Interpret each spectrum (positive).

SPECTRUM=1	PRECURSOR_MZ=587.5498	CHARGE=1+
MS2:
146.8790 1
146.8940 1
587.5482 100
Ion formula C36H72N2NaO2+; adduct and structure open. This ion alone may not settle the call. Retention time: 6.4 min. Collision energy 30.

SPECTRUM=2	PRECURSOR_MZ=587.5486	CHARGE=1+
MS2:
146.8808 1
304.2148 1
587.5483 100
Ion formula C36H72N2NaO2+; adduct and structure open. This ion alone may not settle the call. Retention time: 6.5 min. Collision energy 30.

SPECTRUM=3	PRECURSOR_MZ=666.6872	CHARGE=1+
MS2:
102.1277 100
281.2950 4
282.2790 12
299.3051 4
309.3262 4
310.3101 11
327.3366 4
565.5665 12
Formula candidates: C42H88N3O2+, score 0.79. Under C42H88N3O2+: peaks explained: 565.5665 C36H73N2O2+, 310.3101 C20H40NO+, 282.2790 C18H36NO+, 102.1277 C6H16N+. Retention time: 6.4 min. Collision energy 30.

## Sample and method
Organism: Homo sapiens
Mass spectrometer: Thermo Q Exactive HF hybrid Orbitrap
Genotype: HADHA mutant
Mass range: lowmz
Material: iPSC-derived cardiomyocytes
Time: 6 days
Treatment: fatty acid supplementation
Method: reversed phase C18, positive mode
Data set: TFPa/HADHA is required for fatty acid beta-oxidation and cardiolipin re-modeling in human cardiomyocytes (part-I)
